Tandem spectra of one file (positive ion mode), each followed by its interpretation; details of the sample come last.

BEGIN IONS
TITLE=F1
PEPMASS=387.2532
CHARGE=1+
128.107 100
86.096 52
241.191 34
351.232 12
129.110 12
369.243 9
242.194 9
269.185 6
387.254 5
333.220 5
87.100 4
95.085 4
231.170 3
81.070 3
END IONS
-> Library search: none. No confident formula. Precursor loses 2 H2O to 351.232. Low-mass fragments fit 86.096 C5H12N+. Often a marker: 86.096 (leucine or isoleucine immonium); isomers are possible. Eluted at 245 s.

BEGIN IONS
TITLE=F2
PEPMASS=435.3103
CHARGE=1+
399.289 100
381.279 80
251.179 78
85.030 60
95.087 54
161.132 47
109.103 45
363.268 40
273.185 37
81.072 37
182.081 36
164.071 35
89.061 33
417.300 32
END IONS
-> Ion formula probably C26H43O5+. This scan alone may not settle the call. Much of the strong signal is not assigned to this ion. Eluted at 245 s.

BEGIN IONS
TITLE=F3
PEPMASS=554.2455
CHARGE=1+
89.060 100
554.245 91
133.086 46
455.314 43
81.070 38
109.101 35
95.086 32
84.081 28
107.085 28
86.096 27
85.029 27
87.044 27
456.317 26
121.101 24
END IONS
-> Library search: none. No confident formula. Low-mass fragments fit 109.101 C8H13+, 107.085 C8H11+, 95.086 C7H11+, 89.060 C4H9O2+, 87.044 C4H7O2+, 86.096 C5H12N+, 85.029 C4H5O2+, 84.081 C5H10N+, 81.070 C6H9+. Often a marker: 89.060 (polyethylene glycol unit), 86.096 (leucine or isoleucine immonium), 84.081 (lysine or pipecolate immonium); isomers are possible. Eluted at 246 s.

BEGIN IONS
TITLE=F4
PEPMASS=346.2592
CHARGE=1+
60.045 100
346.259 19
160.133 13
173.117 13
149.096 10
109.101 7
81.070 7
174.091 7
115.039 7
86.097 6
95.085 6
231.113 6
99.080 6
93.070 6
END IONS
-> Ion formula probably C18H36NO5+. Another ion of the same compound would help confirm this. Estimated probability 0.56. Eluted at 247 s.
Annotated peaks: 346.259 C18H36NO5+ precursor; 174.091 C11H12NO+ loss of C7H24O4; 173.117 C9H17O3+ loss of C9H19NO2; 160.133 C8H18NO2+ loss of C10H18O3; 149.096 C10H13O+ loss of C8H23NO4; 115.039 C5H7O3+; 109.101 C8H13+; 99.080 C6H11O+; 95.085 C7H11+; 93.070 C7H9+; 86.097 C5H12N+; 81.070 C6H9+; 60.045 C2H6NO+

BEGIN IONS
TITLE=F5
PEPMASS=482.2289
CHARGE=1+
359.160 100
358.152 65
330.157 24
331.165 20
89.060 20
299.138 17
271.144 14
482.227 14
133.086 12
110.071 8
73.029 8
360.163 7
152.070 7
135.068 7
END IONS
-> Ion C26H32N3O6+, likely [M+H]+ of C26H31N3O6; structure open. Estimated probability 0.76. Eluted at 247 s.
Annotated peaks: 482.227 C26H32N3O6+ precursor; 359.160 C19H23N2O5+ loss of C7H9NO; 358.152 C19H22N2O5+•; 331.165 C18H23N2O4+ loss of C8H9NO2; 330.157 C18H22N2O4+•; 299.138 C17H19N2O3+ loss of C9H13NO3; 271.144 C16H19N2O2+; 152.070 C8H10NO2+; 110.071 C5H8N3+; 73.029 C3H5O2+

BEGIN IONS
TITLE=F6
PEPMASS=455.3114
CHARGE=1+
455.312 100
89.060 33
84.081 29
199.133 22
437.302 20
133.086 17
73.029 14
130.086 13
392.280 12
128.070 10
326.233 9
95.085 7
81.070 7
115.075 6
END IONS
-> Ion formula probably C24H43N2O6+. Estimated probability 0.77. Eluted at 247 s.
Annotated peaks: 455.312 C24H43N2O6+ precursor; 437.302 C24H41N2O5+ loss of H2O; 392.280 C23H38NO4+ loss of CH5NO2; 326.233 C18H32NO4+ loss of C6H11NO2; 199.133 C11H19O3+; 130.086 C6H12NO2+; 128.070 C6H10NO2+; 115.075 C6H11O2+; 95.085 C7H11+; 84.081 C5H10N+; 81.070 C6H9+; 73.029 C3H5O2+

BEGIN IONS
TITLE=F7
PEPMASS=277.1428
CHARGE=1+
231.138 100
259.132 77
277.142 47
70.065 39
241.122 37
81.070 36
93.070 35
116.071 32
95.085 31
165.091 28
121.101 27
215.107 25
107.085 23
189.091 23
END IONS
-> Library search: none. No confident formula. Precursor loses H2O to 259.132, 2 H2O to 241.122, CH2O2 to 231.138. Low-mass fragments fit 116.071 C5H10NO2+, 107.085 C8H11+, 95.085 C7H11+, 93.070 C7H9+, 81.070 C6H9+, 70.065 C4H8N+. Often a marker: 70.065 (proline immonium); isomers are possible. Eluted at 248 s.

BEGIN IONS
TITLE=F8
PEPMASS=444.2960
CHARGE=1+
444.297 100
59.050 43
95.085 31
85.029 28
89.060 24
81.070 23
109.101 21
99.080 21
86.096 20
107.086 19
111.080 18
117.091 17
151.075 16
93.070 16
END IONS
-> Ion formula probably C23H42NO7+. Estimated probability 0.77. Eluted at 248 s.
Annotated peaks: 444.297 C23H42NO7+ precursor; 151.075 C9H11O2+; 117.091 C6H13O2+; 111.080 C7H11O+; 109.101 C8H13+; 107.086 C8H11+; 99.080 C6H11O+; 95.085 C7H11+; 93.070 C7H9+; 89.060 C4H9O2+; 86.096 C5H12N+; 85.029 C4H5O2+; 81.070 C6H9+; 59.050 C3H7O+

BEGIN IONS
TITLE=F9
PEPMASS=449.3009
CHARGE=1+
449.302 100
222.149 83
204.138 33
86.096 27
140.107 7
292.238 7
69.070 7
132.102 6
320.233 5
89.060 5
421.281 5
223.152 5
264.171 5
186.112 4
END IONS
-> Ion formula probably C25H41N2O5+. Estimated probability 0.51. Eluted at 248 s.
Annotated peaks: 449.302 C25H41N2O5+ precursor; 222.149 C13H20NO2+; 204.138 C13H18NO+; 186.112 C9H16NO3+; 140.107 C8H14NO+; 132.102 C6H14NO2+; 86.096 C5H12N+; 69.070 C5H9+

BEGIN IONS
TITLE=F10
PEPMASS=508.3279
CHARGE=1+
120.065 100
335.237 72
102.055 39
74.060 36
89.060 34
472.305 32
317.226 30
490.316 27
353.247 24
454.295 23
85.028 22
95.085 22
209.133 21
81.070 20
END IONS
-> Ion C28H46NO7+, likely [M+H]+ of C28H45NO7; structure open. Class: Steroids and steroid derivatives. Estimated probability 0.90. Eluted at 249 s.
Annotated peaks: 490.316 C28H44NO6+ loss of H2O; 472.305 C28H42NO5+ loss of 2 H2O; 454.295 C28H40NO4+ loss of 3 H2O; 209.133 C16H17+; 120.065 C4H10NO3+; 102.055 C4H8NO2+; 95.085 C7H11+; 85.028 C4H5O2+; 81.070 C6H9+; 74.060 C3H8NO+

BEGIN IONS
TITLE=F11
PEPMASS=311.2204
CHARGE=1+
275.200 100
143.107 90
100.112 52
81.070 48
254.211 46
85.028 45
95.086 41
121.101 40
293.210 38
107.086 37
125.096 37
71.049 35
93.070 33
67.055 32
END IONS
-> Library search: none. No confident formula. Precursor loses H2O to 293.210, 2 H2O to 275.200. Low-mass fragments fit 143.107 C8H15O2+, 125.096 C8H13O+, 107.086 C8H11+, 100.112 C6H14N+, 95.086 C7H11+, 93.070 C7H9+, 85.028 C4H5O2+, 81.070 C6H9+, 71.049 C4H7O+, 67.055 C5H7+. Eluted at 249 s.

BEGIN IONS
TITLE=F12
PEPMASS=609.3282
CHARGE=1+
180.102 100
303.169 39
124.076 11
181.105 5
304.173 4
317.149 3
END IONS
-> Ion formula probably C33H45N4O7+. Estimated probability 0.87. Eluted at 251 s.
Annotated peaks: 303.169 C17H23N2O3+; 180.102 C10H14NO2+; 124.076 C7H10NO+

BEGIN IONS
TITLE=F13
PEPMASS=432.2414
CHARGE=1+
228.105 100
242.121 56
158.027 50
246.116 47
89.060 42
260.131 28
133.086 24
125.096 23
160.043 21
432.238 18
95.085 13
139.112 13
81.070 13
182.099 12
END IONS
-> Ion formula probably C21H38NO6S+. Estimated probability 0.78. Eluted at 252 s.
Annotated peaks: 432.238 C21H38NO6S+ precursor; 260.131 C12H22NO3S+ loss of C9H16O3; 246.116 C11H20NO3S+ loss of C10H18O3; 242.121 C12H20NO2S+ loss of C9H18O4; 228.105 C11H18NO2S+; 182.099 C10H16NS+; 160.043 C6H10NO2S+; 158.027 C6H8NO2S+; 139.112 C9H15O+; 125.096 C8H13O+; 95.085 C7H11+; 81.070 C6H9+

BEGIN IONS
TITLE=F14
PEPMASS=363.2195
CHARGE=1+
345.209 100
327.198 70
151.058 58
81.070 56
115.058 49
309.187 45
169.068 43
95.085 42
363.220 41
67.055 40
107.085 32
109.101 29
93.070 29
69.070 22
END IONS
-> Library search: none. No confident formula. Precursor loses H2O to 345.209, 2 H2O to 327.198, 3 H2O to 309.187. Low-mass fragments fit 109.101 C8H13+, 107.085 C8H11+, 95.085 C7H11+, 93.070 C7H9+, 81.070 C6H9+, 69.070 C5H9+, 67.055 C5H7+. Eluted at 253 s.

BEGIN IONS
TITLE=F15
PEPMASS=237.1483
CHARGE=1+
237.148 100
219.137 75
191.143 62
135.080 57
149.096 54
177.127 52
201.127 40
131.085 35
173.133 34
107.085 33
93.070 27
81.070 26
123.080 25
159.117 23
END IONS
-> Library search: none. No confident formula. Precursor loses H2O to 219.137, 2 H2O to 201.127, CH2O2 to 191.143, C2H4O2 to 177.127. Low-mass fragments fit 173.133 C13H17+, 159.117 C12H15+, 149.096 C10H13O+, 135.080 C9H11O+, 131.085 C10H11+, 123.080 C8H11O+, 107.085 C8H11+, 93.070 C7H9+, 81.070 C6H9+. Eluted at 254 s.

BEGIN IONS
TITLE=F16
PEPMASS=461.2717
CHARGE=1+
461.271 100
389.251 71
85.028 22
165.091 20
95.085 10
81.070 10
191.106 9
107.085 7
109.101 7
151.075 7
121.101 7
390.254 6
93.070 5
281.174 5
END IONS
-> Ion C21H42NaO9+, likely [M+Na]+ of C21H42O9; structure open. This scan alone may not settle the call. Estimated probability 0.87. Eluted at 254 s.
Ranked candidates for C21H42O9 [M+Na]+: CCCCCCOCCOCCOCCOCCOCCOCCOCCC(=O)O: 31%; CC(O)COC(C)COC(C)COC(C)COC(C)COC(C)COCCC(=O)O: 14%; none of these: 55%
Annotated peaks: 461.271 C21H42NaO9+ precursor; 389.251 C18H38NaO7+ loss of C3H4O2; 191.106 C12H15O2+; 165.091 C10H13O2+; 151.075 C9H11O2+; 109.101 C8H13+; 107.085 C8H11+; 95.085 C7H11+; 93.070 C7H9+; 85.028 C4H5O2+; 81.070 C6H9+

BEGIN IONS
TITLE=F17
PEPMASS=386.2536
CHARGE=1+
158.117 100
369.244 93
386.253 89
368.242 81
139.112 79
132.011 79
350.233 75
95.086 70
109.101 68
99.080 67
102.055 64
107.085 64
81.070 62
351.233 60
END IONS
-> Ion formula probably C20H36NO6+. Estimated probability 0.82. Eluted at 254 s.
Annotated peaks: 386.253 C20H36NO6+ precursor; 368.242 C20H34NO5+ loss of H2O; 350.233 C20H32NO4+ loss of 2 H2O; 158.117 C8H16NO2+; 139.112 C9H15O+; 109.101 C8H13+; 107.085 C8H11+; 99.080 C6H11O+; 95.086 C7H11+; 81.070 C6H9+

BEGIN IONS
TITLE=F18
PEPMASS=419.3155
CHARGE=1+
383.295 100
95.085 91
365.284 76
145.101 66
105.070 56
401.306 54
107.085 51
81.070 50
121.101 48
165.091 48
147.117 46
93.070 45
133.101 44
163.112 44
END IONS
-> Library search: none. No confident formula. Precursor loses H2O to 401.306, 2 H2O to 383.295, 3 H2O to 365.284. Low-mass fragments fit 163.112 C11H15O+, 147.117 C11H15+, 145.101 C11H13+, 107.085 C8H11+, 105.070 C8H9+, 95.085 C7H11+, 93.070 C7H9+, 81.070 C6H9+. Eluted at 254 s.

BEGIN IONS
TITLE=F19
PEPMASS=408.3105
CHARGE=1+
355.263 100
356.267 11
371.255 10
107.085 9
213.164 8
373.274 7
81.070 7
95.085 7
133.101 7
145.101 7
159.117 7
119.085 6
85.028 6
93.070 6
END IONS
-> Tentatively 7alpha-hydroxy-3-oxo-5beta-cholan-24-oate, CC(CCC(=O)O)C1CCC2C3C(O)CC4CC(=O)CCC4(C)C3CCC12C or a related isomer (C24H38O4, [M+NH4]+). Estimated probability 0.67. Eluted at 255 s.
Ranked candidates for C24H38O4 [M+NH4]+: Apocholic acid, CC(CCC(=O)O)C1CCC2=C3CCC4CC(O)CCC4(C)C3CC(O)C21C: 30%; 7alpha-hydroxy-3-oxo-5beta-cholan-24-oate, CC(CCC(=O)O)C1CCC2C3C(O)CC4CC(=O)CCC4(C)C3CCC12C: 12%; none of these: 58%
Annotated peaks: 373.274 C24H37O3+ loss of H2O + NH3; 355.263 C24H35O2+ loss of 2 H2O + NH3; 213.164 C16H21+ loss of C8H21NO4; 159.117 C12H15+; 145.101 C11H13+; 119.085 C9H11+; 107.085 C8H11+; 95.085 C7H11+; 93.070 C7H9+; 85.028 C4H5O2+; 81.070 C6H9+

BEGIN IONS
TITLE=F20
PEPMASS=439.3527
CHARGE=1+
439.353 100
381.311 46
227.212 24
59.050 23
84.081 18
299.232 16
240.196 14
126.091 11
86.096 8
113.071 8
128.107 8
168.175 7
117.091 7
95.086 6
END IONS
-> Ion formula probably C25H47N2O4+. Estimated probability 0.53. Eluted at 256 s.
Annotated peaks: 439.353 C25H47N2O4+ precursor; 381.311 C22H41N2O3+ loss of C3H6O; 299.232 C16H31N2O3+ loss of C9H16O; 240.196 C14H26NO2+ loss of C11H21NO2; 227.212 C13H27N2O+; 168.175 C11H22N+; 128.107 C7H14NO+; 126.091 C7H12NO+; 117.091 C6H13O2+; 113.071 C5H9N2O+; 95.086 C7H11+; 86.096 C5H12N+; 84.081 C5H10N+; 59.050 C3H7O+

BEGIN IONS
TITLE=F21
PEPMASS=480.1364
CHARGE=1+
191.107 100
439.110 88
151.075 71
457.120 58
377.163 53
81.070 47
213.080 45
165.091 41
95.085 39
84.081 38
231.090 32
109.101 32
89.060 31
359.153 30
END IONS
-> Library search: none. No confident formula. Low-mass fragments fit 109.101 C8H13+, 95.085 C7H11+, 89.060 C4H9O2+, 84.081 C5H10N+, 81.070 C6H9+. Often a marker: 89.060 (polyethylene glycol unit), 84.081 (lysine or pipecolate immonium); isomers are possible. Eluted at 256 s.

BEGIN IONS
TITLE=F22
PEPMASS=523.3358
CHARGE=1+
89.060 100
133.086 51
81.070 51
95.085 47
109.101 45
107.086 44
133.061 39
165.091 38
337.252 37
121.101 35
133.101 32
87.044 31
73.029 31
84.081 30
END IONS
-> Likely Asn-CA, CC(CCC(=O)NC(CC(N)=O)C(=O)O)C1CCC2C3C(O)CC4CC(O)CCC4(C)C3CC(O)C12C or a close isomer (C28H46N2O7, [M+H]+). This scan alone may not settle the call. Estimated probability 0.74. Eluted at 256 s.
Annotated peaks: 165.091 C10H13O2+; 133.061 C4H9N2O3+; 109.101 C8H13+; 107.086 C8H11+; 95.085 C7H11+; 87.044 C4H7O2+; 84.081 C5H10N+; 81.070 C6H9+; 73.029 C3H5O2+

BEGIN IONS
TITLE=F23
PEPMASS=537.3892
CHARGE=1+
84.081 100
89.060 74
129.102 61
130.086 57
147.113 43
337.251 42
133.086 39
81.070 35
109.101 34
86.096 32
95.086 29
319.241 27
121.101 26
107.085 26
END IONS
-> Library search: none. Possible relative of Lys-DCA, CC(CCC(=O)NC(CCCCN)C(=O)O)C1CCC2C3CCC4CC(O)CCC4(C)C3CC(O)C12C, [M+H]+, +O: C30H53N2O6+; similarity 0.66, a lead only. Formula candidates: C30H53N2O6+, score 0.58. Assuming C30H53N2O6+: fragments: 147.113 C6H15N2O2+, 130.086 C6H12NO2+, 129.102 C6H13N2O+, 109.101 C8H13+, 107.085 C8H11+, 95.086 C7H11+, 86.096 C5H12N+, 84.081 C5H10N+, 81.070 C6H9+. Eluted at 258 s.

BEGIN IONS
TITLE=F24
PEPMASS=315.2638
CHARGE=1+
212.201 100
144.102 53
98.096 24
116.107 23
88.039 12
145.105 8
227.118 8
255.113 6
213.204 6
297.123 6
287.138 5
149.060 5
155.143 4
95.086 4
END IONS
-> Ion C17H35N2O3+, likely [M+H]+ of C17H34N2O3; structure open. Estimated probability 0.79. Eluted at 258 s.
Ranked candidates: 2-[3-(decanoylamino)propyl-dimethylazaniumyl]acetate, CCCCCCCCCC(=O)NCCC[N+](C)(C)CC(=O)[O-] as [M+H]+: 21%; carboxymethyl-[3-(decanoylamino)propyl]-dimethylazanium, CCCCCCCCCC(=O)NCCC[N+](C)(C)CC(=O)O as [M]+: 3%; none of these: 76%
Annotated peaks: 212.201 C13H26NO+ loss of C4H9NO2; 155.143 C10H19O+ loss of C7H16N2O2; 149.060 C9H9O2+ loss of C8H26N2O; 144.102 C7H14NO2+ loss of C10H21NO; 116.107 C6H14NO+ loss of C11H21NO2; 98.096 C6H12N+; 95.086 C7H11+; 88.039 C3H6NO2+

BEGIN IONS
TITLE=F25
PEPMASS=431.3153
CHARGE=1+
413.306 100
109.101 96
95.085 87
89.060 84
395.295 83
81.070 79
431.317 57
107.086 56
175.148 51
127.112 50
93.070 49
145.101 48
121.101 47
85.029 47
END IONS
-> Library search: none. No confident formula. Precursor loses H2O to 413.306, 2 H2O to 395.295. Low-mass fragments fit 145.101 C11H13+, 127.112 C8H15O+, 109.101 C8H13+, 107.086 C8H11+, 95.085 C7H11+, 93.070 C7H9+, 89.060 C4H9O2+, 85.029 C4H5O2+, 81.070 C6H9+. Often a marker: 89.060 (polyethylene glycol unit); isomers are possible. Eluted at 258 s.

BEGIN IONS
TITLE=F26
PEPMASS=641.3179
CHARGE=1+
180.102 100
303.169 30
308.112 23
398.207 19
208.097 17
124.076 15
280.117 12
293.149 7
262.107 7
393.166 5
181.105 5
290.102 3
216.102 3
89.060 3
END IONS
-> Ion formula probably C33H45N4O9+. Another ion of the same compound would help confirm this. Estimated probability 0.60. Eluted at 259 s.
Annotated peaks: 398.207 C22H28N3O4+; 393.166 C19H25N2O7+; 308.112 C15H18NO6+; 303.169 C17H23N2O3+; 293.149 C15H21N2O4+; 280.117 C14H18NO5+; 262.107 C14H16NO4+; 208.097 C11H14NO3+; 180.102 C10H14NO2+; 124.076 C7H10NO+

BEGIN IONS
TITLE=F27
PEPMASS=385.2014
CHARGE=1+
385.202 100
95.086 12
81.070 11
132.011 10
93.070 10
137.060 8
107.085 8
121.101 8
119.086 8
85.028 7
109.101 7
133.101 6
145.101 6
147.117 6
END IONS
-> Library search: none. No confident formula. Low-mass fragments fit 147.117 C11H15+, 145.101 C11H13+, 119.086 C9H11+, 109.101 C8H13+, 107.085 C8H11+, 95.086 C7H11+, 93.070 C7H9+, 85.028 C4H5O2+, 81.070 C6H9+. Eluted at 260 s.

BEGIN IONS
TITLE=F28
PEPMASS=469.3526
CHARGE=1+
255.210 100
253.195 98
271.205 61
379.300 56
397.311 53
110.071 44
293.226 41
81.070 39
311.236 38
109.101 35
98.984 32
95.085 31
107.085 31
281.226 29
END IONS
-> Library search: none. Formula candidates: C28H45N4O2+, score 0.12. Low-mass fragments fit 110.071 C5H8N3+, 109.101 C8H13+, 107.085 C8H11+, 95.085 C7H11+, 81.070 C6H9+. Often a marker: 110.071 (histidine immonium); isomers are possible. Eluted at 260 s.

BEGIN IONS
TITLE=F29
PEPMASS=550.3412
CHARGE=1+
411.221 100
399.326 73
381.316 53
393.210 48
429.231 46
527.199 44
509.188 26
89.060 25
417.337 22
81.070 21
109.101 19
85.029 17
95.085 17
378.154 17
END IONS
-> Ion formula probably C27H52NO8S+. This scan alone may not settle the call. Eluted at 260 s.

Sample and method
Sample origin: Homo sapiens
Mass spectrometer: Q Exactive
Study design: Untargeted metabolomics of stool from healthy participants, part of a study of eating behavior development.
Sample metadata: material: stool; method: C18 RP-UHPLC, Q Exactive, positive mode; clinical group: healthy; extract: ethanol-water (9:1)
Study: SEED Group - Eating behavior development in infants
